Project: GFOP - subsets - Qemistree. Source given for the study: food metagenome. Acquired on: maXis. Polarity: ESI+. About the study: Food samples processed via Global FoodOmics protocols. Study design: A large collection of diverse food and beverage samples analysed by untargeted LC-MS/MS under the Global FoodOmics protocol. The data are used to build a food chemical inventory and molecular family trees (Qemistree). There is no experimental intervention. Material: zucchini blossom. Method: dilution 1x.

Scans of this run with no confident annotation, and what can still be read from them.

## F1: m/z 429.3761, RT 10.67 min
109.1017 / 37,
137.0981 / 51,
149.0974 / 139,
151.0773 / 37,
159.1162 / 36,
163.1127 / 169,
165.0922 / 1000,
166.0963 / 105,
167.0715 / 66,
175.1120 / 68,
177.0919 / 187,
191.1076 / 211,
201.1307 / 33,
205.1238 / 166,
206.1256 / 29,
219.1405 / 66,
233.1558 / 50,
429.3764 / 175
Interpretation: Best ion formula, uncertain: C29H49O2+. This scan alone may not settle the call.

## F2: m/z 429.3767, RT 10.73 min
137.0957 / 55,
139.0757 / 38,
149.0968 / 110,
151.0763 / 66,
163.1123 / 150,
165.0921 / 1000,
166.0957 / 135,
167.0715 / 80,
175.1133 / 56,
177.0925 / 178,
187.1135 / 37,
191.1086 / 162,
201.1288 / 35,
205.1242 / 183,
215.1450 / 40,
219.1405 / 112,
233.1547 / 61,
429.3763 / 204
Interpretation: Low-mass fragments fit 165.0921 C10H13O2+, 163.1123 C11H15O+, 151.0763 C9H11O2+, 149.0968 C10H13O+.

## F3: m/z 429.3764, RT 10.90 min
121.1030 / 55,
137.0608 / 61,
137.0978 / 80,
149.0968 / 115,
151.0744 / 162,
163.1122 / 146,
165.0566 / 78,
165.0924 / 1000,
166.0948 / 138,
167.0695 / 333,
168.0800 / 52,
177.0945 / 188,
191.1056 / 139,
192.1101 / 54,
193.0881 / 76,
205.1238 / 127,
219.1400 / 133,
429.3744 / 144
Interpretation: Best ion formula, uncertain: C29H49O2+. This scan alone may not settle the call.

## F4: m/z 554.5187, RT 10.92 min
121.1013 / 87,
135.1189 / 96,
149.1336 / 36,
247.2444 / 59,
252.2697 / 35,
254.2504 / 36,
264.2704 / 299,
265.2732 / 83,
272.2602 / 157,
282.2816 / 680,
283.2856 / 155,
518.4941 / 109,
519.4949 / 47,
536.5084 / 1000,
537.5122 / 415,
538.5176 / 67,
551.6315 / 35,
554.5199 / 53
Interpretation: Composition C34H68NO4+; not identified further.

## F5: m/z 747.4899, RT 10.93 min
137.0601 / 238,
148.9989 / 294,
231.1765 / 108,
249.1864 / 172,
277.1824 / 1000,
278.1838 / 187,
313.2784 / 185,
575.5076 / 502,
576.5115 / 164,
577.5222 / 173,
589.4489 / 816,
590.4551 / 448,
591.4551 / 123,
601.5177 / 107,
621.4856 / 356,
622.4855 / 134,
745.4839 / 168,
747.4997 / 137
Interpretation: Unknown.

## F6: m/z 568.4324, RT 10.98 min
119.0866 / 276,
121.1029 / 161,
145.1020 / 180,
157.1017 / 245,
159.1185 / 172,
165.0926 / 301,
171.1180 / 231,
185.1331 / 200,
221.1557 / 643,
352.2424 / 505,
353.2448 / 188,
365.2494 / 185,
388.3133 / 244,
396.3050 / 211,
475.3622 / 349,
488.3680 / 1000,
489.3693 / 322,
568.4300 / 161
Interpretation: Low-mass fragments fit 171.1180 C13H15+, 157.1017 C12H13+, 145.1020 C11H13+.

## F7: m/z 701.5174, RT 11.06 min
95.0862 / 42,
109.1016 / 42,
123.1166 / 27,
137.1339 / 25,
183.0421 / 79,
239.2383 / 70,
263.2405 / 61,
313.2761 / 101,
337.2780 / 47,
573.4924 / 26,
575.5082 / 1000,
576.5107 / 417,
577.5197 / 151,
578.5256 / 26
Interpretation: Composition C39H74O8P+; not identified further.

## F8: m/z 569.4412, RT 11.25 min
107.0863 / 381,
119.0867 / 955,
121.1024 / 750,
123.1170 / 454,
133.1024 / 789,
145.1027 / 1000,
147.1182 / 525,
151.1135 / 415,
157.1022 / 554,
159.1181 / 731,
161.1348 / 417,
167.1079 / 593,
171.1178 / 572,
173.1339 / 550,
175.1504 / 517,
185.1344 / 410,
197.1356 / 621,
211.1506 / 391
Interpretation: Low-mass fragments fit 171.1178 C13H15+, 157.1022 C12H13+, 123.1170 C9H15+, 107.0863 C8H11+.

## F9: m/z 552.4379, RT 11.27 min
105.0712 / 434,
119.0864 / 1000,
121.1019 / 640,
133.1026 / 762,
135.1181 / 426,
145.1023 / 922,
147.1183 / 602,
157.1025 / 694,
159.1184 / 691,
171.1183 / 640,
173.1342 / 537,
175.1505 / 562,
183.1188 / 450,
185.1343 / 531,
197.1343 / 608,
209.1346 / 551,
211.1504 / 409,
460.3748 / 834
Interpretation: Low-mass fragments fit 121.1019 C9H13+, 119.0864 C9H11+.

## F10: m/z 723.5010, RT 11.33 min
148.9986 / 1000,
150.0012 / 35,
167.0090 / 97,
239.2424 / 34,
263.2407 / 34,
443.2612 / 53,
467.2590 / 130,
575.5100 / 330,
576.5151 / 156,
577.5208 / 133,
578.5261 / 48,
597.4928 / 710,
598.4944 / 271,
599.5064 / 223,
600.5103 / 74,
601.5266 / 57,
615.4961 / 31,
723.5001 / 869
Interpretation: Composition C41H72O8P+; not identified further. This scan alone may not settle the call.

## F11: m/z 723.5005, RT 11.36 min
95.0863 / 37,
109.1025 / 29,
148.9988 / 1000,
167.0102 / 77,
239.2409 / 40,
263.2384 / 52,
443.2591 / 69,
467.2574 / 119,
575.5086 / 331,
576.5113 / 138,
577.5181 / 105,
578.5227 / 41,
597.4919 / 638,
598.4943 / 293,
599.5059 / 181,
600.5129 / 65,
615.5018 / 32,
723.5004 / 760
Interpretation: Composition C41H72O8P+; not identified further. This scan alone may not settle the call.

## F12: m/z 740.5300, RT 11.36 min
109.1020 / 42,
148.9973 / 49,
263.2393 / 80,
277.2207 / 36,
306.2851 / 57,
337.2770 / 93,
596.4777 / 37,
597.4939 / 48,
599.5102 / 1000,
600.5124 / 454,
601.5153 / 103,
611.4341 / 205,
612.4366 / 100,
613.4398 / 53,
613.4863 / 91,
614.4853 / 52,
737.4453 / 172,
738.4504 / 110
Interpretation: Composition C41H75NO8P+; not identified further.

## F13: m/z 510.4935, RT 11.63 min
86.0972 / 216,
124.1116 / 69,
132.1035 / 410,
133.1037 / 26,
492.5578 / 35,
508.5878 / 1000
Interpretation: Low-mass fragments fit 124.1116 C8H14N+, 86.0972 C5H12N+.

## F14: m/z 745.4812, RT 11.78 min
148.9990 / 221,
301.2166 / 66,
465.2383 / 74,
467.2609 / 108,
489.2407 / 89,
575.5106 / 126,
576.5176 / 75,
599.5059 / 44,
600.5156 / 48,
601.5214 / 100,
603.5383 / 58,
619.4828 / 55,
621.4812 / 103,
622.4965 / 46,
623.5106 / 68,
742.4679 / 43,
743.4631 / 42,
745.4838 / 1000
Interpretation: C41H71NaO8P+; most likely C41H71O8P as [M+Na]+. No structure assigned. Class: Glycerophospholipids. This scan alone may not settle the call.
Peaks: 745.4838: precursor; 622.4965: C39H67NaO4+•; 603.5383: C39H71O4+ (C2NaO4P lost); 601.5214: C39H69O4+ (C2H2NaO4P lost); 599.5059: C39H67O4+ (C2H4NaO4P lost); 489.2407: C25H39NaO6P+; 301.2166: C20H29O2+
Possible structures for C41H71O8P [M+Na]+ (probability): CCC=CCC=CCC=CCCCCCCCC(=O)OC(COC(=O)CCCCCCCC=CCC=CCCCCC)COP(=O)(O)OCC: 30%; not listed: 70%

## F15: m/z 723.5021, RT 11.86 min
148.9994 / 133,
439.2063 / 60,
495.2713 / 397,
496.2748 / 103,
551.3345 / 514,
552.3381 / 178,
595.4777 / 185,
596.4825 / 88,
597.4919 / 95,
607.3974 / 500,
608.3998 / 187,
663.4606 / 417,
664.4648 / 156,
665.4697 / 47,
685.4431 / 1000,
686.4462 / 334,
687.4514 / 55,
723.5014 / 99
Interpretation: Best ion formula, uncertain: C41H72O8P+. This scan alone may not settle the call. Some main peaks are unassigned, so the spectrum may be mixed.

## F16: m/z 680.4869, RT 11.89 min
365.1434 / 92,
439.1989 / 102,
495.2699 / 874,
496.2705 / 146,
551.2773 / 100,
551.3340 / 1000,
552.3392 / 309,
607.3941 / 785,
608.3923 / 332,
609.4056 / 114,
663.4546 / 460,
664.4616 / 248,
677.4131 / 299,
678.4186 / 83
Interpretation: Best ion formula, uncertain: C42H67NO4P+.

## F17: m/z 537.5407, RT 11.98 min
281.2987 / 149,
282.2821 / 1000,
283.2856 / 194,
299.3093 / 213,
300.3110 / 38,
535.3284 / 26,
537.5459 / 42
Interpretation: C34H69N2O2+; most likely C34H68N2O2 as [M+H]+. No structure assigned. Some main peaks are unassigned, so the spectrum may be mixed.

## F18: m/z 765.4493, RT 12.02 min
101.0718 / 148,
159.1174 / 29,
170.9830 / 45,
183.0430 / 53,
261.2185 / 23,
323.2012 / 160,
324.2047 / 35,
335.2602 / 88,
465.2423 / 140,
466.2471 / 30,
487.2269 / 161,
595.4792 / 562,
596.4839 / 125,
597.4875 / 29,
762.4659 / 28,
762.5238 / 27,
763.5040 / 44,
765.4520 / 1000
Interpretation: Low-mass fragments fit 159.1174 C12H15+, 101.0718 C4H9N2O+.

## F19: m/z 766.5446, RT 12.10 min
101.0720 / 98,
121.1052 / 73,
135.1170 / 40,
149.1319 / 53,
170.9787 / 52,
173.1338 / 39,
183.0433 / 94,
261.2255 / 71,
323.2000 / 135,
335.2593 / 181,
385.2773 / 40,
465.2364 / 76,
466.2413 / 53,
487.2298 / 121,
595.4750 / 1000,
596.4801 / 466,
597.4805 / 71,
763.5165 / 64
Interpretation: A weak lead: PE 38:5, C43H76NO8P, [M+H]+. This scan alone may not settle the call.
Peaks: 335.2593: C21H35O3+; 183.0433: C12H7O2+; 149.1319: C11H17+; 135.1170: C10H15+

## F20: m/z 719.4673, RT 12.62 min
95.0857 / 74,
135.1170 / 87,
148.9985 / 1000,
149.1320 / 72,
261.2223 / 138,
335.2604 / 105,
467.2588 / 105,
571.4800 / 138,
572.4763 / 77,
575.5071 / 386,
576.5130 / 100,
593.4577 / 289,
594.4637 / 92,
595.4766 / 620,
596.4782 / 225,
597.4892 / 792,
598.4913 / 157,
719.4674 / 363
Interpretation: Best ion formula, uncertain: C39H69NaO8P+.
Peaks: 719.4674: precursor; 597.4892: C37H66NaO4+ (C2H3O4P lost); 575.5071: C37H67O4+ (C2H2NaO4P lost); 467.2588: C25H40O6P+; 261.2223: C18H29O+; 149.1320: C11H17+; 148.9985: C2H7NaO4P+; 135.1170: C10H15+; 95.0857: C7H11+
Possible structures for C39H69O8P [M+Na]+ (probability): CCC=CCC=CCC=CCCCCCCCC(=O)OC(COC(=O)CCCCCCCC=CCCCCCC)COP(=O)(O)OCC: 30%; not listed: 70%

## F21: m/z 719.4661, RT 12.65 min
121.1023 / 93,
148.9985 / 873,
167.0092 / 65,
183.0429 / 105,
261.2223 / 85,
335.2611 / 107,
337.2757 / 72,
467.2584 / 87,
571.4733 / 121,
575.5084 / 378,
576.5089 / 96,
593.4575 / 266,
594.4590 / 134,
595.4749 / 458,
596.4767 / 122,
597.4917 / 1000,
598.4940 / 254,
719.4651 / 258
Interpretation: Best ion formula, uncertain: C39H69NaO8P+.

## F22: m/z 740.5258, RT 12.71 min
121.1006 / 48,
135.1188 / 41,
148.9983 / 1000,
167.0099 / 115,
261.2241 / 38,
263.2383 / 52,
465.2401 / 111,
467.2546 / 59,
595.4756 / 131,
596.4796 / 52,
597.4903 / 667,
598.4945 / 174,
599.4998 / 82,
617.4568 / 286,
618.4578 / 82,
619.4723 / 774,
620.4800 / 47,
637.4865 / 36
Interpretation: Best ion formula, uncertain: C41H75NO8P+.
Peaks: 620.4800: C37H67NO4P+ (C4H8O4 lost); 619.4723: C34H68O7P+ (C7H7NO lost); 617.4568: C34H66O7P+ (C7H9NO lost); 597.4903: C39H65O4+ (C2H10NO4P lost); 595.4756: C39H63O4+ (C2H12NO4P lost); 467.2546: C25H40O6P+; 263.2383: C18H31O+; 167.0099: C4H8O5P+; 121.1006: C9H13+

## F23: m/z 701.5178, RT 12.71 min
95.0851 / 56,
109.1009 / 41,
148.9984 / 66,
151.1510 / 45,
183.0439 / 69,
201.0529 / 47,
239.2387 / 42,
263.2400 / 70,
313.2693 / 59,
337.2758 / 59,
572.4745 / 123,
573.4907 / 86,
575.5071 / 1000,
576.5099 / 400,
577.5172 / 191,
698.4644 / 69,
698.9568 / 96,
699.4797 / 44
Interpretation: [M+H]+ of C39H73O8P; a weak lead is CCCCCC=CCC=CCCCCCCCC(=O)OCC(COP(=O)(O)OCC)OC(=O)CCCCCCCCCCCCCCC or something close to it. Class: Glycerophospholipids.
Peaks: 577.5172: C37H69O4+ (C2H5O4P lost); 575.5071: C37H67O4+ (C2H7O4P lost); 573.4907: C37H65O4+ (C2H9O4P lost); 337.2758: C21H37O3+; 201.0529: C5H14O6P+; 183.0439: C12H7O2+; 109.1009: C8H13+; 95.0851: C7H11+
Possible structures for C39H73O8P [M+H]+ (probability): 1-palmitoyl-2-linoleoyl-glycero-3-phosphoethanol, CCCCCC=CCC=CCCCCCCCC(=O)OC(COC(=O)CCCCCCCCCCCCCCC)COP(=O)(O)OCC: 30%; CCCCCC=CCC=CCCCCCCCC(=O)OCC(COP(=O)(O)OCC)OC(=O)CCCCCCCCCCCCCCC: 14%; not listed: 56%

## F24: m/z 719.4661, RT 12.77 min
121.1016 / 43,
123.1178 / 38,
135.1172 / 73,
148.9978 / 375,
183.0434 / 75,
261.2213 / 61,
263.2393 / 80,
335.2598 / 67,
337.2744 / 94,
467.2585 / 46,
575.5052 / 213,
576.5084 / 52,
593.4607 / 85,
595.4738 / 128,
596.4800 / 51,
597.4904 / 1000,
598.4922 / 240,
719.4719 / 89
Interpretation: Best ion formula, uncertain: C39H69NaO8P+.

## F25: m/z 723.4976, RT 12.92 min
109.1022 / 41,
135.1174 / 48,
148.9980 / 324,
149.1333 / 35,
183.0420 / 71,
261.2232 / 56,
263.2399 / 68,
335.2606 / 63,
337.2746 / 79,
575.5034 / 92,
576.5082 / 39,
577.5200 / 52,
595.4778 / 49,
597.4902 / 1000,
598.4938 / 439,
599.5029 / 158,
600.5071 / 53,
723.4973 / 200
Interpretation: Best ion formula, uncertain: C41H72O8P+. The call may need more than this one scan.
Peaks: 723.4973: precursor; 599.5029: C39H67O4+ (C2H5O4P lost); 597.4902: C39H65O4+ (C2H7O4P lost); 577.5200: C37H69O4+ (C4H3O4P lost); 575.5034: C37H67O4+ (C4H5O4P lost); 337.2746: C21H37O3+; 183.0420: C5H12O5P+; 135.1174: C10H15+; 109.1022: C8H13+
Possible structures for C41H71O8P [M+H]+ (probability): CCC=CCC=CCC=CCCCCCCCC(=O)OC(COC(=O)CCCCCCCC=CCC=CCCCCC)COP(=O)(O)OCC: 17%; not listed: 83%
